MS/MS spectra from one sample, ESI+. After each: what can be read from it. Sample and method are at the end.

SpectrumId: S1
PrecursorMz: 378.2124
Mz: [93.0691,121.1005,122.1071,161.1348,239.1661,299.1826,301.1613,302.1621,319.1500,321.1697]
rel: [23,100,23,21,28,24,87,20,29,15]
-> Best ion formula, uncertain: C17H32NO8+. A better scan would help confirm this. Elutes at 4.6 min.

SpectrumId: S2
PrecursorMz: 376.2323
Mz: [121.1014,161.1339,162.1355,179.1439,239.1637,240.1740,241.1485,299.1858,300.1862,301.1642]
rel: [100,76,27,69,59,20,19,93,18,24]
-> C18H34NO7+; most likely C18H30O7 as [M+NH4]+. No structure assigned. A better scan would help confirm this. Confidence 0.89. Elutes at 4.6 min.
Peak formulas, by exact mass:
- m/z 301.1642 C15H25O6+ (C3H9NO lost)
- m/z 299.1858 C16H27O5+ (C2H7NO2 lost)
- m/z 240.1740 C17H22N+ (CH12O7 lost)
- m/z 239.1637 C14H23O3+ (C4H11NO4 lost)
- m/z 121.1014 C9H13+

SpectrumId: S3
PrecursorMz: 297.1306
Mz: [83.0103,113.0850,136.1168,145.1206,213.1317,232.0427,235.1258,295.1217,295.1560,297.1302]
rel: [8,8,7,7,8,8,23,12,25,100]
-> Ion formula C13H22NaO6+; adduct and structure open. A better scan would help confirm this. Elutes at 4.3 min.

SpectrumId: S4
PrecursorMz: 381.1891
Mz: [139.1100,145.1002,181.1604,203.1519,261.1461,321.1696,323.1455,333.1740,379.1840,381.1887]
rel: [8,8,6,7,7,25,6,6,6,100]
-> Ion formula C18H30NaO7+; adduct and structure open. A better scan would help confirm this. Elutes at 4.8 min.

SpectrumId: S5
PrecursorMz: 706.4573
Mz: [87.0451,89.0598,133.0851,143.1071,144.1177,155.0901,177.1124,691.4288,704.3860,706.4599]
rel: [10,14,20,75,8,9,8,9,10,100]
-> Best ion formula, uncertain: C32H68NO15+. A better scan would help confirm this. Confidence 0.82. Elutes at 4.4 min.
Peak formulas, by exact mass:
- m/z 706.4599 C32H68NO15+ precursor
- m/z 177.1124 C8H17O4+
- m/z 143.1071 C8H15O2+
- m/z 89.0598 C4H9O2+

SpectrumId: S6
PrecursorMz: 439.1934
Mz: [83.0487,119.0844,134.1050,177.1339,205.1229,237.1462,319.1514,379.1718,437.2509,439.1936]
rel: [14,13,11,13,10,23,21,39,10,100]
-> Best ion formula, uncertain: C20H32NaO9+. Elutes at 4.5 min.

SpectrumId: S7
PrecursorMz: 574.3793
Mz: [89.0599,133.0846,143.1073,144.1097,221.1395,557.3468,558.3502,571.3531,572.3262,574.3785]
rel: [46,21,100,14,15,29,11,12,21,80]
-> Best ion formula, uncertain: C26H56NO12+. Confidence 0.58. Elutes at 4.4 min.
Peak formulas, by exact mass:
- m/z 574.3785 C26H56NO12+ precursor
- m/z 221.1395 C13H19NO2+•
- m/z 143.1073 C8H15O2+
- m/z 89.0599 C4H9O2+

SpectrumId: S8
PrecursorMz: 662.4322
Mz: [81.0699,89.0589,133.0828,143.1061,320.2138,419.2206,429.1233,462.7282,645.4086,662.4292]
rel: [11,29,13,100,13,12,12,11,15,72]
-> Best ion formula, uncertain: C30H64NO14+. Confidence 0.63. Elutes at 4.4 min.
Peak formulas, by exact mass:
- m/z 662.4292 C30H64NO14+ precursor
- m/z 320.2138 C23H28O+•
- m/z 143.1061 C8H15O2+
- m/z 89.0589 C4H9O2+
- m/z 81.0699 C6H9+

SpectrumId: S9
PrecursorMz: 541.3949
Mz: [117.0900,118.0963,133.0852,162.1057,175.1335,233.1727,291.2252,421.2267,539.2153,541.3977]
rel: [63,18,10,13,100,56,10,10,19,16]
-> [M+H]+ of C27H56O10, probably PPG (9), CC(O)COC(C)COC(C)COC(C)COC(C)COC(C)COC(C)COC(C)COC(C)CO. Class: Organooxygen compounds. Confidence 0.83. Elutes at 4.7 min.
Structure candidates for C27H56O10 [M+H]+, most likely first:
- PPG (9), CC(O)COC(C)COC(C)COC(C)COC(C)COC(C)COC(C)COC(C)COC(C)CO 83%
- not listed 17%
Peak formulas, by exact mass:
- m/z 541.3977 C27H57O10+ precursor
- m/z 175.1335 C9H19O3+
- m/z 117.0900 C6H13O2+

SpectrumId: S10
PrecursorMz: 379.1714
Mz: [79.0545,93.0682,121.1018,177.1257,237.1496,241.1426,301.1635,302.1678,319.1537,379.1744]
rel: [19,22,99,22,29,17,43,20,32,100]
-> C18H28NaO7+; most likely C18H28O7 as [M+Na]+. No structure assigned. Class: Carboxylic acids and derivatives. A better scan would help confirm this. Confidence 0.92. Elutes at 4.6 min.
Peak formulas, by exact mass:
- m/z 379.1744 C18H28NaO7+ precursor
- m/z 319.1537 C18H23O5+ (H5NaO2 lost)
- m/z 241.1426 C13H21O4+ (C5H7NaO3 lost)
- m/z 237.1496 C14H21O3+ (C4H7NaO4 lost)
- m/z 177.1257 C10H18NaO+
- m/z 121.1018 C9H13+
- m/z 79.0545 C6H7+

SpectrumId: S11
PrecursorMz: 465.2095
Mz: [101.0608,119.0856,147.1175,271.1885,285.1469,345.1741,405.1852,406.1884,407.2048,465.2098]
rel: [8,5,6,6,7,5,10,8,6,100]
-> Best ion formula, uncertain: C22H34NaO9+. Elutes at 4.8 min.

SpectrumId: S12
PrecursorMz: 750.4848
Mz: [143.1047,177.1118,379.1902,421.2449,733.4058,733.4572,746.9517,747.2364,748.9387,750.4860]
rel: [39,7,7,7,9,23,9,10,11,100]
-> Best ion formula, uncertain: C34H72NO16+. A better scan would help confirm this. Elutes at 4.5 min.

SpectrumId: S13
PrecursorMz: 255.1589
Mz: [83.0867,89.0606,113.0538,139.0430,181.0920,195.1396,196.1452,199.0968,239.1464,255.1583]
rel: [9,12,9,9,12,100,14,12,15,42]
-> Best ion formula, uncertain: C14H23O4+. Elutes at 4.5 min.

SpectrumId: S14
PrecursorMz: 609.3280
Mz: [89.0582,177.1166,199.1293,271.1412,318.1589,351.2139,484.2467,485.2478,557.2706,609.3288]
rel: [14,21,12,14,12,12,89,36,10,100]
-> C33H45N4O7+; most likely C33H44N4O7 as [M+H]+. No structure assigned. A better scan would help confirm this. Confidence 0.78. Elutes at 4.4 min.
Peak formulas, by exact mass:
- m/z 609.3288 C33H45N4O7+ precursor
- m/z 484.2467 C31H34NO4+ (C2H11N3O3 lost)
- m/z 318.1589 C20H20N3O+

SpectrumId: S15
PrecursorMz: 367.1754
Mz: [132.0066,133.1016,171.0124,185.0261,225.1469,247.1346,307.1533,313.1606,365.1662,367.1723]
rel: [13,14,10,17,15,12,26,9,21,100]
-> Best ion formula, uncertain: C17H28NaO7+. A better scan would help confirm this. Elutes at 4.4 min.

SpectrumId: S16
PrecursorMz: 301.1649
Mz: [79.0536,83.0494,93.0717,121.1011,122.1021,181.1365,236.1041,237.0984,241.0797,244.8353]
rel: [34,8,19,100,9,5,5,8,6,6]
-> C15H25O6+; most likely C15H24O6 as [M+H]+. No structure assigned. Confidence 0.81. Elutes at 4.6 min.
Peak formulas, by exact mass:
- m/z 121.1011 C9H13+ (C6H12O6 lost)
- m/z 83.0494 C5H7O+
- m/z 79.0536 C6H7+

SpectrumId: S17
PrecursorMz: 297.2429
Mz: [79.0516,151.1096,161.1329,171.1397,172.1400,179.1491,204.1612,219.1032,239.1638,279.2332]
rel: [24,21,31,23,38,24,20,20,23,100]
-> Ion formula C18H33O3+; adduct and structure open. Elutes at 4.8 min.

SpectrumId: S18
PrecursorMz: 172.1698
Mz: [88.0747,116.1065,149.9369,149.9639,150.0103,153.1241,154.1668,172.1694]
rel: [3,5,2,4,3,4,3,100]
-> C10H22NO+; most likely C10H21NO as [M+H]+. No structure assigned. Elutes at 4.8 min.

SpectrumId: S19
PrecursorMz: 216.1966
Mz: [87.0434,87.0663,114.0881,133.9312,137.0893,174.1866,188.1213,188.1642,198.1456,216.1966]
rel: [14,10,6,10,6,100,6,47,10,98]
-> Ion formula C12H26NO2+; adduct and structure open. A better scan would help confirm this. Elutes at 4.5 min.

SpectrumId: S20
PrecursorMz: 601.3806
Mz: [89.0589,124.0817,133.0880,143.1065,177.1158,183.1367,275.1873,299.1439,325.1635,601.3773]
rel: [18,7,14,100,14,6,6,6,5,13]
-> Best ion formula, uncertain: C28H57O13+. Confidence 0.60. Elutes at 4.4 min.
Peak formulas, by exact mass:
- m/z 601.3773 C28H57O13+ precursor
- m/z 325.1635 C17H25O6+
- m/z 299.1439 C22H19O+
- m/z 183.1367 C11H19O2+
- m/z 143.1065 C8H15O2+
- m/z 89.0589 C4H9O2+

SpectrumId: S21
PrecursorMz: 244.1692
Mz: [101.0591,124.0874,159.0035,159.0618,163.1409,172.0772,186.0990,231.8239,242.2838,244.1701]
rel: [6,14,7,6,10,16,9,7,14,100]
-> Best ion formula, uncertain: C16H22NO+. Elutes at 4.6 min.

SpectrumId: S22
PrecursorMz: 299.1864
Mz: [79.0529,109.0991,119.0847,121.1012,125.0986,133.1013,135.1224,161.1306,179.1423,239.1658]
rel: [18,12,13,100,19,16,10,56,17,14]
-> Best ion formula, uncertain: C16H27O5+. Confidence 0.78. Elutes at 4.6 min.
Structure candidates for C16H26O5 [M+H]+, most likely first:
- COC1OC(OC(C)=O)C23OCCC2C(C)CCC3C1C 15%
- CC(=O)OCCCC(=O)C1(C)CC(OC(C)=O)CC1(C)C 4%
- not listed 81%
Peak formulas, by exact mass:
- m/z 179.1423 C12H19O+ (C4H8O4 lost)
- m/z 121.1012 C9H13+ (C7H14O5 lost)
- m/z 119.0847 C9H11+ (C7H16O5 lost)

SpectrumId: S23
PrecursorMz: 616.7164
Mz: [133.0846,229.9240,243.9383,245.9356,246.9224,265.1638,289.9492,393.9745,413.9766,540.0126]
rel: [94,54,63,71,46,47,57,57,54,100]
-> Likely inorganic or metal-containing ion. A better scan would help confirm this. Confidence 0.72. Elutes at 4.6 min.

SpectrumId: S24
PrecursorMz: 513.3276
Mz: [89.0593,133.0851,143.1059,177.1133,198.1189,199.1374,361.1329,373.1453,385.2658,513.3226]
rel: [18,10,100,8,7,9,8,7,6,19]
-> Best ion formula, uncertain: C24H49O11+. Confidence 0.58. Elutes at 4.3 min.
Peak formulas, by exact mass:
- m/z 513.3226 C24H49O11+ precursor
- m/z 143.1059 C8H15O2+
- m/z 89.0593 C4H9O2+

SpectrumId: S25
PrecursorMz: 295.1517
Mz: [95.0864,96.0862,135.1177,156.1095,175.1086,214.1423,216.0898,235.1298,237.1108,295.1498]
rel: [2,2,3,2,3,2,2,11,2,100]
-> Ion formula C14H24NaO5+; adduct and structure open. Elutes at 4.3 min.

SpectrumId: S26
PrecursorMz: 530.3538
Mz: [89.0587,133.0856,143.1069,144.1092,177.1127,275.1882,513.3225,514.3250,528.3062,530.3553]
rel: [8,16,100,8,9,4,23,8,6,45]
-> [M+NH4]+ of C24H48O11; best candidate, uncertain: CCCCCC(=O)OCCOCCOCCOCCOCCOCCOCCOCCOCCO. Confidence 0.69. Elutes at 4.3 min.
Structure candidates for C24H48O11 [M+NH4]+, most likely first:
- CCCCCC(=O)OCCOCCOCCOCCOCCOCCOCCOCCOCCO 69%
- not listed 31%
Peak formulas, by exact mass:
- m/z 530.3553 C24H52NO11+ precursor
- m/z 513.3225 C24H49O11+ (NH3 lost)
- m/z 177.1127 C8H17O4+
- m/z 143.1069 C8H15O2+
- m/z 89.0587 C4H9O2+

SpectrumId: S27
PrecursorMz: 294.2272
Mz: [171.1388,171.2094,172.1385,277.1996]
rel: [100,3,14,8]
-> Ion formula C14H32NO5+; adduct and structure open. Some main peaks are unassigned, so the spectrum may be mixed. Elutes at 4.8 min.

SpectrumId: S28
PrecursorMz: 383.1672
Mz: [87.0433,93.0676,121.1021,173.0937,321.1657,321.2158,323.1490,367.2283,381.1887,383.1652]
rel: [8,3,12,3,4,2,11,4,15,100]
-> Best ion formula, uncertain: C17H28NaO8+. Elutes at 4.6 min.

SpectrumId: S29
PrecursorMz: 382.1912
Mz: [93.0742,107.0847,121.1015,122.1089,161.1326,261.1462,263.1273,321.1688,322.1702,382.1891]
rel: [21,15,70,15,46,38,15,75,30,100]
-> Best ion formula, uncertain: C18H30NaO7+. What was isolated is the M+1 isotope of that ion. Confidence 0.62. Elutes at 4.7 min.

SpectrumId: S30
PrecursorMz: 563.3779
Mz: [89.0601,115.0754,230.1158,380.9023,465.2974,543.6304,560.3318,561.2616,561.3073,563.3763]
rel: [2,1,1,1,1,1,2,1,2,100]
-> Ion formula C27H56NaO10+; adduct and structure open. Another ion of the same compound would help confirm this. Elutes at 4.7 min.

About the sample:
Sample origin: Homo sapiens
Mass spectrometer: maXis
Study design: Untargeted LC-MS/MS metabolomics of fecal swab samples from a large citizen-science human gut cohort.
Material: feces
Extract: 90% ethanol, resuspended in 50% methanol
Clinical group: healthy
Study: AmericanGut3K dataset
